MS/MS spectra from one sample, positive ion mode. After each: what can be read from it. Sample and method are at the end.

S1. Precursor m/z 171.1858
55.0547	5	C4H7+ (loss of C6H16N2)
72.0447	4
72.0811	8	C4H10N+ (loss of C6H13N)
83.0857	5	C6H11+ (loss of C4H12N2)
86.0965	5	C5H12N+ (loss of C5H11N)
88.9527	5
89.0711	6
89.9399	3
95.0856	4
97.0649	3
100.1121	83	C6H14N+ (loss of C4H9N)
101.1156	5
107.0858	3
107.9506	3
109.1014	4
111.0805	6
113.1075	30	C6H13N2+ (loss of C4H10)
122.0195	3
125.0962	5
128.1438	5	C8H18N+ (loss of C2H5N)
130.0082	3
130.9668	10
142.1468	100
143.1501	7
148.0188	3
148.9772	8
150.0144	4
171.1858	18	C10H23N2+ precursor
ID: Ion C10H23N2+, likely [M+H]+ of C10H22N2; structure open. RT 3.3 min.
Possible structures for C10H22N2 [M+H]+ (probability): N,N,N',N'-tetraethylethene-1,2-diamine, CCN(C=CN(CC)CC)CC, p=17%; not listed, p=83%

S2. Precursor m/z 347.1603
64.9778	4
80.9481	7
91.8876	2
101.0234	11	C4H5O3+
160.0755	2
174.0914	3
204.0938	3
215.1180	100	C13H15N2O+ (loss of C5H8O4)
216.1212	14
266.8787	3
269.1286	8	C16H17N2O2+ (loss of C2H6O3)
291.1179	19
301.1555	3
315.1340	12	C17H19N2O4+ (loss of CH4O)
316.1369	5
347.1606	27	C18H23N2O5+ precursor
ID: Ion C18H23N2O5+, likely [M+H]+ of C18H22N2O5; structure open. RT 3.3 min.

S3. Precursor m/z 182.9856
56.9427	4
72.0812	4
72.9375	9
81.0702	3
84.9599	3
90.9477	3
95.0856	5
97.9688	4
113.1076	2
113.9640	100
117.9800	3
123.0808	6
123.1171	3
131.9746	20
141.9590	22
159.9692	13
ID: Reads as inorganic or metal-containing ion. RT 3.8 min.

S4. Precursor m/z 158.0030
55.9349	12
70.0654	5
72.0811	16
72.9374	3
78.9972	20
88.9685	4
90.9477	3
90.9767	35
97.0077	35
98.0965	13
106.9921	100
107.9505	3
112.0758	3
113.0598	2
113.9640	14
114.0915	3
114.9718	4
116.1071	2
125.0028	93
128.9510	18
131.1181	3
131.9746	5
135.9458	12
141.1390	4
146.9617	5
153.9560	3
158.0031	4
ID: Formula: undetermined. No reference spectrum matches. RT 3.5 min.

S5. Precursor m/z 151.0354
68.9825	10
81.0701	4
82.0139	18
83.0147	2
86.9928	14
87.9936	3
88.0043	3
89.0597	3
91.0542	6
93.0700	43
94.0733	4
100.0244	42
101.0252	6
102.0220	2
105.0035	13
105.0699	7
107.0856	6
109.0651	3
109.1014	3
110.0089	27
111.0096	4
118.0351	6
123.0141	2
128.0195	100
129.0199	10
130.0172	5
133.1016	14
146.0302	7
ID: Likely magnesium adduct ion: MgC5H7N2O2+. RT 3.4 min.

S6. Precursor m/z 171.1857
55.0548	3
69.0703	2
72.0447	4
72.0811	7	C4H10N+ (loss of C6H13N)
83.0857	4
86.0965	6	C5H12N+ (loss of C5H11N)
88.0394	6
88.9526	3
89.0710	6
89.9400	2
93.0700	2
97.0078	2
100.1121	77	C6H14N+ (loss of C4H9N)
101.1155	3
111.0807	5
113.1075	28	C6H13N2+ (loss of C4H10)
122.0195	3
125.0964	3
128.1436	6	C8H18N+ (loss of C2H5N)
130.0083	3
130.9669	6
132.0038	3
141.1390	3
142.1468	100
143.1499	10
148.9772	10
150.0142	7
171.1857	18	C10H23N2+ precursor
ID: Ion C10H23N2+, likely [M+H]+ of C10H22N2; structure open. RT 3.6 min.
Possible structures for C10H22N2 [M+H]+ (probability): N,N,N',N'-tetraethylethene-1,2-diamine, CCN(C=CN(CC)CC)CC, p=17%; not listed, p=83%

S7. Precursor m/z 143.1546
55.0547	2
70.0128	5
72.0811	25	C4H10N+ (loss of C4H9N)
79.0181	12
84.9598	30
85.0286	9
85.0761	9	C4H9N2+ (loss of C4H10)
86.0965	4	C5H12N+ (loss of C3H7N)
88.0233	4
97.0077	4
98.0602	4
98.0965	7	C6H12N+ (loss of C2H7N)
99.0441	9
100.1122	57	C6H14N+ (loss of C2H5N)
101.1157	4
102.0132	5
102.9705	5
103.9557	3
113.1075	5	C6H13N2+ (loss of C2H6)
114.1154	100
115.1187	9
115.1231	4
120.0238	25
121.9664	17
122.0194	7
126.0552	3
143.1546	16	C8H19N2+ precursor
ID: Ion C8H19N2+, likely [M+H]+ of C8H18N2; structure open. RT 3.5 min.

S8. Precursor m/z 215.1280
69.0702	56	C5H9+ (loss of C6H10O4)
79.0545	11	C6H7+ (loss of C5H12O4)
80.9480	100
81.0701	8	C6H9+ (loss of C5H10O4)
83.0857	11	C6H11+ (loss of C5H8O4)
90.9767	24
95.0855	7	C7H11+ (loss of C4H8O4)
97.0649	39	C6H9O+ (loss of C5H10O3)
98.0683	5
99.0442	8	C5H7O2+ (loss of C6H12O2)
100.1121	6
107.0859	4	C8H11+ (loss of C3H8O4)
109.1014	6	C8H13+ (loss of C3H6O4)
111.0806	73	C7H11O+ (loss of C4H8O3)
112.0841	5
123.0806	10	C8H11O+ (loss of C3H8O3)
125.0601	27	C7H9O2+ (loss of C4H10O2)
129.0914	16	C7H13O2+ (loss of C4H6O2)
133.1014	14	C10H13+ (loss of CH6O4)
135.1175	5	C10H15+ (loss of CH4O4)
143.0706	91	C7H11O3+ (loss of C4H8O)
144.0739	9
157.0861	11	C8H13O3+ (loss of C3H6O)
175.0970	8	C8H15O4+ (loss of C3H4)
181.1226	8
184.1334	5
198.1494	7
215.1281	63	C11H19O4+ precursor
ID: Ion formula probably C11H19O4+. RT 3.2 min.

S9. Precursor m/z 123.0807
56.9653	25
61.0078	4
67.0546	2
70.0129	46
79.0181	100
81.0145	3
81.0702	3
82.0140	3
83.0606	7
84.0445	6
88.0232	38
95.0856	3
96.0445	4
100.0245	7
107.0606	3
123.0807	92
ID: Ion C8H11O+, likely [M+H]+ of C8H10O; structure open. RT 3.6 min.

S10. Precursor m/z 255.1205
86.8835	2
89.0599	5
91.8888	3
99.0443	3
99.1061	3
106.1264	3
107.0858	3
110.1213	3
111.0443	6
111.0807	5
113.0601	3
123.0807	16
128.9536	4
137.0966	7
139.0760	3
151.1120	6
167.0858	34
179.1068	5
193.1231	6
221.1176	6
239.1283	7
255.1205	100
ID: Low-mass fragments fit 113.0601 C6H9O2+, 111.0807 C7H11O+, 99.0443 C5H7O2+, 89.0599 C4H9O2+. Formula: undetermined. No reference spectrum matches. RT 3.3 min.

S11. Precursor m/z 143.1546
62.9295	3
70.0130	8
72.0811	31	C4H10N+ (loss of C4H9N)
79.0181	13
84.9598	31
85.0286	7
85.0762	7	C4H9N2+ (loss of C4H10)
86.0966	5	C5H12N+ (loss of C3H7N)
88.0232	4
97.0077	3
98.0600	5
98.0965	9	C6H12N+ (loss of C2H7N)
99.0442	10
100.1122	58	C6H14N+ (loss of C2H5N)
101.1157	4
102.0131	5
102.9704	3
103.9557	5
113.1075	4	C6H13N2+ (loss of C2H6)
114.1154	100
115.1187	6
115.1231	3
116.9720	2
120.0239	25
121.9664	15
122.0195	8
126.0553	3
143.1546	16	C8H19N2+ precursor
ID: Ion C8H19N2+, likely [M+H]+ of C8H18N2; structure open. RT 3.7 min.

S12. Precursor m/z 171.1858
55.0549	3
72.0447	5
72.0811	9	C4H10N+ (loss of C6H13N)
83.0858	4
86.0965	5	C5H12N+ (loss of C5H11N)
88.9528	2
89.0710	7
89.9400	2
93.0701	3
97.0079	3
100.1122	80	C6H14N+ (loss of C4H9N)
101.1155	4
107.0859	3
107.9507	3
109.1015	3
111.0805	7
113.1075	24	C6H13N2+ (loss of C4H10)
122.0198	3
125.0963	5
128.1438	5	C8H18N+ (loss of C2H5N)
130.9668	9
141.1393	3
142.1468	100
143.1501	10
148.0191	3
148.9772	10
150.0143	5
171.1857	16	C10H23N2+ precursor
ID: Ion C10H23N2+, likely [M+H]+ of C10H22N2; structure open. RT 3.1 min.
Possible structures for C10H22N2 [M+H]+ (probability): N,N,N',N'-tetraethylethene-1,2-diamine, CCN(C=CN(CC)CC)CC, p=17%; not listed, p=83%

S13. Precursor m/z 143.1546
70.0128	5
70.0655	3
72.0811	23	C4H10N+ (loss of C4H9N)
79.0181	9
84.9598	37
85.0285	6
85.0762	9	C4H9N2+ (loss of C4H10)
86.0966	4
88.0233	4
97.0077	4
98.0601	4
98.0965	7	C6H12N+ (loss of C2H7N)
99.0441	7
100.1122	48	C6H14N+ (loss of C2H5N)
102.0132	4
102.9704	4
103.9557	3
113.1075	4
114.1154	100
115.1187	6
116.9722	2
120.0238	25
121.9664	8
122.0195	6
126.0553	2
143.1546	15	C8H19N2+ precursor
ID: Ion C8H19N2+, likely [M+H]+ of C8H18N2; structure open. RT 3.1 min.

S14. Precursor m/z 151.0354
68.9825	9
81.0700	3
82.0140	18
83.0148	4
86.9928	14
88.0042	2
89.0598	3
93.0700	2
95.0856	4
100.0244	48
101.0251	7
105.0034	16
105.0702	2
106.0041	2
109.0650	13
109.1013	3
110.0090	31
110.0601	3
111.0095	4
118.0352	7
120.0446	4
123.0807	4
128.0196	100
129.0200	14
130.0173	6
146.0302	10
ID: Likely magnesium adduct ion: MgC5H7N2O2+. RT 3.7 min.

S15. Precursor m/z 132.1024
69.0703	5	C5H9+ (loss of CH5NO2)
70.0656	3
72.0811	7	C4H10N+ (loss of C2H4O2)
86.0602	2
86.0965	100	C5H12N+ (loss of CH2O2)
87.0443	2
87.0999	7
88.0043	10
88.0759	3
89.0021	5
91.0545	3
91.8892	2
97.0097	5
98.0073	3
105.0701	10
115.1231	3
115.9644	3
117.9599	2
122.0198	3
132.1025	4	C6H14NO2+ precursor
ID: [M+H]+ of C6H13NO2; a weak lead is Leucine, CC(C)CC(N)C(=O)O or something close to it. Likely class: Carboxylic acids and derivatives. RT 3.3 min.
Possible structures for C6H13NO2 [M+H]+ (probability): Leucine, CC(C)CC(N)C(=O)O, p=58%; Isoleucine, CCC(C)C(N)C(=O)O, p=5%; not listed, p=37%

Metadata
Source: Homo sapiens
Mass spectrometer: Q Exactive
Study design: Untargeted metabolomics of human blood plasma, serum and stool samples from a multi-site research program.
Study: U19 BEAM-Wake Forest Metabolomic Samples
